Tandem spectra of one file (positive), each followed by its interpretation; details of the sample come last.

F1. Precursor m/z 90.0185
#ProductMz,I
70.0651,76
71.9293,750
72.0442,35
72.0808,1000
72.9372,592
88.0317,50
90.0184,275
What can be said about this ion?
Ion formula probably C2H4NO3+. Some main peaks are unassigned, so the spectrum may be mixed. RT = 153 s

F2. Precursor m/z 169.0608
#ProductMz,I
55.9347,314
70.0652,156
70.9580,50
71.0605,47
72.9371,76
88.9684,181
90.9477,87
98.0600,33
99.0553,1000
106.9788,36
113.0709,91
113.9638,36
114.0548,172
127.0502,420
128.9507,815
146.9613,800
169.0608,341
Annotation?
The ion is C7H9N2O3+. Some main peaks are unassigned, so the spectrum may be mixed. RT = 162 s

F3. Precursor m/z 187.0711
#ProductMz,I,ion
55.9347,62,
70.0652,555,C4H8N+
83.0856,51,C6H11+
88.0215,249,
88.9684,85,
90.9477,52,
99.0553,151,C4H7N2O+ loss of C3H4O3
113.0709,465,C5H9N2O+ loss of C2H2O3
114.0550,1000,C5H8NO2+ loss of C2H3NO2
115.0865,75,C5H11N2O+ loss of C2O3
127.0501,105,C5H7N2O2+ loss of C2H4O2
128.9507,422,
133.0076,57,
141.0659,63,C6H9N2O2+ loss of CH2O2
146.9614,402,
159.0764,145,C6H11N2O3+ loss of CO
169.0606,310,C7H9N2O3+ loss of H2O
187.0720,50,C7H11N2O4+ (precursor)
Best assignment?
C7H11N2O4+; most likely C7H10N2O4 as [M+H]+. No structure assigned. RT = 162 s.
Ranked candidates for C7H10N2O4 [M+H]+: aspartyl-alanyl-diketopiperazine, CC1NC(=O)C(CC(=O)O)NC1=O (0.17) | other (0.83)

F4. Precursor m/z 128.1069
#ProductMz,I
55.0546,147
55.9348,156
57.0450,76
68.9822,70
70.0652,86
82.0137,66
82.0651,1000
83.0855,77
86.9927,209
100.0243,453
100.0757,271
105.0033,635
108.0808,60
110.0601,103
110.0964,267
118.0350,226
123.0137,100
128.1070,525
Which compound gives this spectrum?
The ion is C7H14NO+. RT = 171 s

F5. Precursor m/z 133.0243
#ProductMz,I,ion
57.9350,93,
58.0288,61,C2H4NO+ loss of CHNO3
72.9371,109,
73.9300,54,
86.9926,80,
87.0998,86,
88.0217,185,
88.9683,51,
90.0185,1000,C2H4NO3+ loss of HNCO
90.9478,66,
91.0578,92,
101.0349,53,
105.0033,169,
105.0699,240,
123.0145,56,
123.9375,46,
What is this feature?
Ion formula probably C3H5N2O4+. RT = 154 s.
Ranked candidates for C3H4N2O4 [M+H]+: Oxaluric acid, NC(=O)NC(=O)C(=O)O (0.24) | other (0.76)

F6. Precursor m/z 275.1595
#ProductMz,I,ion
60.0810,73,C3H10N+
85.0284,247,C4H5O2+
111.9370,33,
114.0548,111,C5H8NO2+
132.0651,77,C5H10NO3+
157.0496,496,C7H9O4+
215.1421,39,
216.0863,94,C9H14NO5+ loss of C3H9N
216.1230,58,C10H18NO4+ loss of C2H5NO
275.1598,1000,C12H23N2O5+ (precursor)
Annotation?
C12H23N2O5+; most likely C12H22N2O5 as [M+H]+. No structure assigned. RT = 167 s.
Ranked candidates for C12H22N2O5 [M+H]+: CC(=O)NCCC(=O)OC(CC(=O)[O-])C[N+](C)(C)C (in silico) (0.20) | other (0.80)

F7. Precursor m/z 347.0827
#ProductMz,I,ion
51.8938,63,
69.0336,696,C4H5O+
81.0337,107,C5H5O+
81.0939,56,
85.0284,525,C4H5O2+
97.0283,155,C5H5O2+
99.0441,110,C5H7O2+
109.0283,103,C6H5O2+
114.0294,59,C3H4N3O2+
127.0392,399,C6H7O3+
141.0405,87,C4H5N4O2+
142.0248,1000,C4H4N3O3+
145.0499,293,
167.0199,586,C5H3N4O3+
169.0355,195,C5H5N4O3+
185.0301,270,C5H5N4O4+
274.7273,67,
347.0848,201,C11H15N4O9+ (precursor)
Identity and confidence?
C11H15N4O9+; most likely C11H14N4O9 as [M+H]+. No structure assigned. RT = 151 s

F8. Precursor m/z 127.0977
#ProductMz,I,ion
53.0390,42,
55.0181,41,
55.0547,31,
57.9350,34,
68.0496,88,C4H6N+ loss of CH5N3
71.0492,49,
81.0336,71,
81.0447,171,C4H5N2+ loss of CH6N2
82.0650,37,
84.0808,197,
85.0760,1000,C4H9N2+ loss of CH2N2
98.9843,33,
99.0440,59,
109.0284,77,
110.0713,381,C5H8N3+ loss of NH3
127.0978,706,C5H11N4+ (precursor)
Which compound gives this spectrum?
C5H11N4+; most likely C5H10N4 as [M+H]+. No structure assigned. Likely class: Organonitrogen compounds. RT = 157 s.
Ranked candidates for C5H10N4 [M+H]+: 2-(3-cyanopropyl)guanidine, N#CCCCN=C(N)N (0.49) | 5,6-dihydro-1H-pyridazine-2-carboximidamide, N=C(N)N1C=CCCN1 (0.04) | other (0.47)

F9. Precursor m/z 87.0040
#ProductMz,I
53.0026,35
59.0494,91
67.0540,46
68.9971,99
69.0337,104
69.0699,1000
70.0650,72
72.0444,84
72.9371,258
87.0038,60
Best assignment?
Formula: undetermined. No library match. RT = 171 s

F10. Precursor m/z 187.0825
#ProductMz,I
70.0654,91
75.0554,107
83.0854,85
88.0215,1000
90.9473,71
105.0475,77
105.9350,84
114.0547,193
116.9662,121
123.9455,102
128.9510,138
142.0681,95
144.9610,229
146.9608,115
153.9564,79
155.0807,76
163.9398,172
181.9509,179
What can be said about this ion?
The ion is C6H11N4O3+. This scan alone may not settle the call. Some main peaks are unassigned, so the spectrum may be mixed. RT = 167 s

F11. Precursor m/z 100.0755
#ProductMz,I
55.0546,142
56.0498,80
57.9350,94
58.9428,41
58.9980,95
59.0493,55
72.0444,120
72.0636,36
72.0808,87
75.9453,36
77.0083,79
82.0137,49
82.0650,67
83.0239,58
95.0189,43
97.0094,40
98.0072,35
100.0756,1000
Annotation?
The ion is C5H10NO+. RT = 175 s

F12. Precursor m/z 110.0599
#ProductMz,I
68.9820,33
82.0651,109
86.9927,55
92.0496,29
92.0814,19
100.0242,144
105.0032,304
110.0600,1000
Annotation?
The ion is C6H8NO+. RT = 179 s

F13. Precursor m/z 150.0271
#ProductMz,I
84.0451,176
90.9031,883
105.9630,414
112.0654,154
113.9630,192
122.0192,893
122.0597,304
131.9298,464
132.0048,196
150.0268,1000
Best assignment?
The ion is C4H5N3NaO2+. This ion alone may not settle the call. RT = 192 s

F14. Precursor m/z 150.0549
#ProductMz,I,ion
53.0390,17,C4H5+ loss of C4H3NO2
67.0543,56,C5H7+ loss of C3HNO2
70.9420,14,
72.9371,19,
88.9523,21,
90.9032,175,
90.9478,15,
94.0651,240,C6H8N+ loss of C2O2
104.0261,39,C7H4O+•
105.9556,23,
105.9629,47,
106.0652,88,C7H8N+ loss of CO2
108.9138,20,
122.0600,223,C7H8NO+ loss of CO
123.9658,30,
131.9296,98,
131.9704,14,
150.0550,1000,C8H8NO2+ (precursor)
Best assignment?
C8H8NO2+; most likely C8H7NO2 as [M+H]+. No structure assigned. RT = 162 s

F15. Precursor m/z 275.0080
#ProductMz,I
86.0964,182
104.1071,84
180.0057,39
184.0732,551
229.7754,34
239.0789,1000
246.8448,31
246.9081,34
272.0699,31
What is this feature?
Formula: undetermined. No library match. RT = 160 s

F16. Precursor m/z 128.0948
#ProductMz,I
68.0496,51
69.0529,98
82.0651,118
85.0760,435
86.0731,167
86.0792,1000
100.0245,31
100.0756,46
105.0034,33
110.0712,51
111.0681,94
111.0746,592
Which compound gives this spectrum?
Low-mass fragments fit 85.0760 C4H9N2+, 82.0651 C5H8N+, 68.0496 C4H6N+. Formula: undetermined. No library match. RT = 150 s

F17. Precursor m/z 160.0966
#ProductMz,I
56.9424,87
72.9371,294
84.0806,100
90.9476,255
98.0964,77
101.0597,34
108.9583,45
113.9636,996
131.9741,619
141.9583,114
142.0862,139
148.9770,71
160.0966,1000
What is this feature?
The ion is C7H14NO3+. This scan alone may not settle the call. Some main peaks are unassigned, so the spectrum may be mixed. RT = 172 s

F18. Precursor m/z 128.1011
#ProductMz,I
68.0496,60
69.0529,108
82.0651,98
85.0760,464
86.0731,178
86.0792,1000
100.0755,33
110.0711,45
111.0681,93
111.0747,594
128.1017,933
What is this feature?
The ion is C5H11N4+. The selected precursor is its M+1 isotope peak. RT = 149 s

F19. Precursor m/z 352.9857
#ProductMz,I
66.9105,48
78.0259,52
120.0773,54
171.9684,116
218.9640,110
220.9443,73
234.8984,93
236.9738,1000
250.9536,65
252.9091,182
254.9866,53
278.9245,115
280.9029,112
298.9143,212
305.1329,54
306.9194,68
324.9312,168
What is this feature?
Likely inorganic or metal-containing ion. RT = 160 s

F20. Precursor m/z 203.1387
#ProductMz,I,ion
60.0558,67,
70.0651,62,C4H8N+
84.0808,145,C5H10N+
98.0602,30,C5H8NO+
100.0757,27,C5H10NO+
112.0869,35,
115.0864,42,C5H11N2O+ loss of C4H8O2
116.0705,86,C5H10NO2+ loss of C4H9NO
130.0862,107,C6H12NO2+ loss of C3H7NO
130.1229,22,C7H16NO+ loss of C2H3NO2
143.0817,34,C6H11N2O2+ loss of C3H8O
144.0656,269,C6H10NO3+ loss of C3H9N
158.0923,122,
161.0918,46,C6H13N2O3+ loss of C3H6
175.1191,380,
175.1436,291,C8H19N2O2+ loss of CO
186.0873,140,
203.1389,1000,C9H19N2O3+ (precursor)
What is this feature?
C9H19N2O3+; most likely C9H18N2O3 as [M+H]+. No structure assigned. This scan alone may not settle the call. RT = 151 s.
Ranked candidates for C9H18N2O3 [M+H]+: CC(=O)NCCCCNC(C)C(=O)O (0.15) | CC(=O)NCCCCNC(=O)CCO (in silico) (0.11) | other (0.74)

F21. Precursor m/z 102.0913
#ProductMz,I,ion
56.0498,155,C3H6N+ loss of C2H6O
57.0337,70,C3H5O+ loss of C2H7N
57.0703,30,C4H9+ loss of CH3NO
58.0653,77,C3H8N+ loss of C2H4O
60.0446,229,C2H6NO+ loss of C3H6
61.0398,28,
72.0444,39,C3H6NO+ loss of C2H6
72.0808,33,C4H10N+ loss of CH2O
74.0600,44,C3H8NO+ loss of C2H4
74.0964,140,C4H12N+ loss of CO
78.9970,33,
84.0444,281,
84.0889,37,
85.0284,716,
85.0648,45,C5H9O+ loss of NH3
87.0678,600,
97.0075,180,
102.0913,1000,C5H12NO+ (precursor)
What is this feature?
The ion is C5H12NO+. Possibly formed in the source. RT = 166 s

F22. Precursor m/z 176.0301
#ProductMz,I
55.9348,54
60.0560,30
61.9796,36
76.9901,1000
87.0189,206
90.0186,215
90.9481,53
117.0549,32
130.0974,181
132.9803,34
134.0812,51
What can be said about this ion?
Ion formula probably C4H6N3O5+. This scan alone may not settle the call. Some main peaks are unassigned, so the spectrum may be mixed. RT = 151 s

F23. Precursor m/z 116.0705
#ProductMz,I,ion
56.9425,46,
57.9351,34,
70.0652,1000,C4H8N+ pyrrolinium (proline/pyrrolidine immonium)
72.9371,125,
74.9375,264,
90.9475,62,
92.9481,154,
110.9586,31,
113.9637,34,
116.0705,291,C5H10NO2+ (precursor)
Annotation?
[M+H]+ of C5H9NO2, probably Proline, O=C(O)C1CCCN1. Likely class: Carboxylic acids and derivatives. RT = 191 s.
Ranked candidates for C5H9NO2 [M+H]+: Proline, O=C(O)C1CCCN1 (0.82) | other (0.18)

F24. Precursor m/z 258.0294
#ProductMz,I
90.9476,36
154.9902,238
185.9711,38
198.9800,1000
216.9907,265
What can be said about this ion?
Formula: undetermined. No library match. RT = 154 s

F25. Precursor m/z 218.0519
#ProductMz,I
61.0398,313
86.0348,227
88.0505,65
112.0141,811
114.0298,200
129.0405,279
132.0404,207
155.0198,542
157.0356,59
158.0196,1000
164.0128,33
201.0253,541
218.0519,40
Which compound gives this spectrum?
Neutral losses: NH3 to 201.0253. Formula: undetermined. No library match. RT = 161 s

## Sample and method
Source: Homo sapiens
Method: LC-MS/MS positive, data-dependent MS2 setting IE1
Material: plasma
Data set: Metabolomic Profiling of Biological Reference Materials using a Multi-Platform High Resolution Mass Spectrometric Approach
Tags: Metabolomics, Biofluid
Accession: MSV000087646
